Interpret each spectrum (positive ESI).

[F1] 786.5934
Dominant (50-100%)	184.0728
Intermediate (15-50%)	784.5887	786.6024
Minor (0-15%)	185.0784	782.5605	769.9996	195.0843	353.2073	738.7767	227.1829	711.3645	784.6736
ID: Composition C44H85NO8P+; not identified further. A better scan would help confirm this. Eluted at 4.5 min.

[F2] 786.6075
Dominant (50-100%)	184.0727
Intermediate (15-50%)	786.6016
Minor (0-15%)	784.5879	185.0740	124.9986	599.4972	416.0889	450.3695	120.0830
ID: Composition C44H85NO8P+; not identified further. Class: Glycerophospholipids. A better scan would help confirm this. Eluted at 4.4 min.

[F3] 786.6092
Dominant (50-100%)	184.0728
Intermediate (15-50%)	786.5999 [C44H85NO8P+ (precursor)]
Minor (0-15%)	784.5894	767.7646	86.0966 [C5H12N+]	759.6940	753.2388	764.0637	734.7271	563.8508	154.0966	596.8234	373.1813	504.1155	185.0757	231.1028	496.5822	671.9459
ID: Ion formula probably C44H85NO8P+. Class: Glycerophospholipids. A better scan would help confirm this. Eluted at 4.3 min.

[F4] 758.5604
Dominant (50-100%)	184.0728
Minor (0-15%)	185.0775	86.0955 [C5H12N+]	259.0889	398.3843	554.2924	230.0733	479.3305	558.6409	207.1097	212.1422	80.9462	503.1728	629.8515	258.1439	314.7214	591.7750	631.8950
ID: Likely formula C42H80NO8P ([M+H]+, ion C42H81NO8P+). A better scan would help confirm this. Eluted at 4.3 min.

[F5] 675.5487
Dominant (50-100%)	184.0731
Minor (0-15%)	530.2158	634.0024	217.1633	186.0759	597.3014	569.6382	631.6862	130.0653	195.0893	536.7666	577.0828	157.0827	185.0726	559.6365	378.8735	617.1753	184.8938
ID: Probably SM 32:1;O2, C37H75N2O6P, as [M+H]+. A better scan would help confirm this. Eluted at 4.5 min.

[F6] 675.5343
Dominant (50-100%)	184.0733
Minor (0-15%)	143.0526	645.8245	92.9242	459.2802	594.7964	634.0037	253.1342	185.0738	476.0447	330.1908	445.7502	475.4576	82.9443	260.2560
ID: Ranked ion formulas (unconfirmed): C37H75N2O6S+, score 0.08. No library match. Eluted at 4.5 min.

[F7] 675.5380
Dominant (50-100%)	184.0720
Intermediate (15-50%)	675.5467 [C37H76N2O6P+ (precursor)]
Minor (0-15%)	185.0767	594.0404	595.3049	249.8223	308.8962	85.0285 [C4H5O2+]	125.0011	412.4062	558.6320	283.0265	476.2543	545.0159	284.0930	596.7572	89.9143	75.0322
ID: Probably SM 32:1;O2, C37H75N2O6P, as [M+H]+. Eluted at 4.5 min.

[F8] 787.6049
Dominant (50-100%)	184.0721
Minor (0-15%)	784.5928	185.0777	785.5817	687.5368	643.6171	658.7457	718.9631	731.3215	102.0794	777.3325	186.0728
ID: Composition C44H85NO8P+; not identified further. Class: Glycerophospholipids. The selected precursor is its M+1 isotope peak. Eluted at 4.4 min.

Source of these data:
MS platform: maXis
Sample metadata: run type: blank
Project: DrugMetabolism
Keywords: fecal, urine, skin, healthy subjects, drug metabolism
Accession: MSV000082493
